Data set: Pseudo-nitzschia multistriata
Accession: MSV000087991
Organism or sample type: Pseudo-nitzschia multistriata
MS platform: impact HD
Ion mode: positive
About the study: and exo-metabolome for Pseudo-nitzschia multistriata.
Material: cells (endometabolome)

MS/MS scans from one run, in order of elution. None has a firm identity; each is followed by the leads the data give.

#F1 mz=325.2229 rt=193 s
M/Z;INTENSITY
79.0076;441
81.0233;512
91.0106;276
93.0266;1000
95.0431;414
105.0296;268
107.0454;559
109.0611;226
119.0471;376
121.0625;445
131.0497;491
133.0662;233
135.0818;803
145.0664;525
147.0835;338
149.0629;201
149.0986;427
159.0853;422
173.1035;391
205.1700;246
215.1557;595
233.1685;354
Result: Low-mass fragments fit 173.1035 C6H13N4O2+.

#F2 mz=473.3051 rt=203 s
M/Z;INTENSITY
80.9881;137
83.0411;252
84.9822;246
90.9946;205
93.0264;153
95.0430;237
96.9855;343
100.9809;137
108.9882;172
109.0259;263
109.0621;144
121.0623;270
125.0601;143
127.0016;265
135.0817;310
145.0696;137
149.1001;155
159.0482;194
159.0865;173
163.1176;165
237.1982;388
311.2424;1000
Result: Low-mass fragments fit 125.0601 C7H9O2+.

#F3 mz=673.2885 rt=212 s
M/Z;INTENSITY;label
109.0615;115;C2H9N2O3+
149.0629;182;
184.0452;574;C4H10NO7+
253.1139;105;C7H17N4O6+
404.1877;290;C28H24N2O+•
405.1909;81;
432.1831;132;C29H24N2O2+•
492.2083;235;C34H26N3O+
493.2104;100;
549.2101;215;
553.2422;109;C31H37O9+
554.2483;102;C29H36N3O8+
563.2274;78;
581.2379;365;C33H33N4O6+ (loss of C3H8O3)
582.2422;142;
613.2661;437;C34H37N4O7+ (loss of C2H4O2)
614.2689;183;
623.2490;94;C35H35N4O7+ (loss of CH6O2)
641.2617;1000;C35H37N4O8+ (loss of CH4O)
642.2649;419;
643.2686;94;
673.2888;203;C36H41N4O9+ precursor
Result: Likely formula C36H40N4O9 ([M+H]+, ion C36H41N4O9+). Estimated probability 0.82.

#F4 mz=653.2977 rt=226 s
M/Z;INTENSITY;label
503.2043;155;C28H29N3O6+•
525.2466;139;C28H35N3O7+•
535.2623;122;
553.2769;182;
561.2484;197;C34H33N4O4+ (loss of C3H8O3)
565.2446;145;C33H33N4O5+ (loss of C4H8O2)
565.2764;194;
579.2545;496;
580.2583;147;
585.2703;236;C33H37N4O6+ (loss of C4H4O)
593.2385;408;C34H33N4O6+ (loss of C3H8O)
594.2408;177;
595.2540;270;C34H35N4O6+ (loss of C3H6O)
597.2694;187;C34H37N4O6+ (loss of C3H4O)
609.2703;139;C35H37N4O6+ (loss of C2H4O)
621.2709;296;C36H37N4O6+ (loss of CH4O)
622.2759;198;
623.2546;130;
625.2626;310;
626.2686;150;
639.2818;1000;C36H39N4O7+ (loss of CH2)
653.2948;385;C37H41N4O7+ precursor
Result: Likely formula C37H40N4O7 ([M+H]+, ion C37H41N4O7+). Class: Tetrapyrroles and derivatives. A better scan would help confirm this. Estimated probability 0.86.
Ranked candidates for C37H40N4O7 [M+H]+: 0.07 C=Cc1c(C)c2cc3nc(c4c5nc(cc6[nH]c(cc1[nH]2)c(C)c6CC)C(C)=C5C(=O)OC4(OC)C(=O)OC)C(CCC(=O)OC)C3C; 0.03 C=Cc1c(C)c2cc3nc(c(C(=O)C(=O)OC)c4nc(cc5[nH]c(cc1[nH]2)c(C)c5CC)C(C)=C4C(=O)OC)C(CCC(=O)OC)C3C (in silico); 0.90 not listed

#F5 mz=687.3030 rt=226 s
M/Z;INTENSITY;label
184.0446;323;C4H10NO7+
311.2424;438;
508.2067;307;C27H30N3O7+
566.2492;239;C30H36N3O8+
591.2607;711;
594.2469;1000;
595.2519;424;
609.2667;292;C32H39N3O9+•
612.2558;321;C34H36N4O7+•
613.2632;321;
619.2547;642;C36H35N4O6+ (loss of CH8O3)
620.2618;245;C33H38N3O9+ (loss of C4H5N)
621.2347;586;C35H33N4O7+ (loss of C2H10O2)
622.2375;313;
627.2803;291;C35H39N4O7+ (loss of C2H4O2)
635.2525;346;
637.2692;469;
653.2621;386;C36H37N4O8+ (loss of CH6O)
655.2776;658;C36H39N4O8+ (loss of CH4O)
656.2811;329;
685.2890;521;
687.3038;879;C37H43N4O9+ precursor
Result: Ion formula probably C37H43N4O9+. This spectrum alone may not be enough to confirm it. Estimated probability 0.64.

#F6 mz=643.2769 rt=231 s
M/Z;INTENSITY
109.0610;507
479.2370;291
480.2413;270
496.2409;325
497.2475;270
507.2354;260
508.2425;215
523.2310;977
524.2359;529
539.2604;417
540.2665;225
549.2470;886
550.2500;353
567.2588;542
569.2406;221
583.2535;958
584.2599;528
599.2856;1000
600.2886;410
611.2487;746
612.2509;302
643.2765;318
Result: Neutral losses: CH4O to 611.2487, CO2 to 599.2856, C2H4O2 to 583.2535.

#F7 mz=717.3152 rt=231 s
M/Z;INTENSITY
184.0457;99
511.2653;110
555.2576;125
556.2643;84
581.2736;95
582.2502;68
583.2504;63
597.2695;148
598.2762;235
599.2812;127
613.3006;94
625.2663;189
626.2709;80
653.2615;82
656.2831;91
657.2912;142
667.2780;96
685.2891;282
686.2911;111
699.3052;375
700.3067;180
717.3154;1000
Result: Neutral losses: CH4O to 685.2891, C2H4O2 to 657.2912. Ranked ion formulas (unconfirmed): C39H49N4O5S2+ (score 0.39, explains 90%).

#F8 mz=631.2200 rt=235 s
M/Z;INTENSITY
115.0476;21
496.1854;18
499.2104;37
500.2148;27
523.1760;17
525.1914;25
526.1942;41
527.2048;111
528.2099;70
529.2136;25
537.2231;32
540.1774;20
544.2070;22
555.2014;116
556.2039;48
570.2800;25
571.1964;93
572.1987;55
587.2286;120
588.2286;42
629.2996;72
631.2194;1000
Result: Likely formula C36H30N4O7 ([M+H]+, ion C36H31N4O7+).
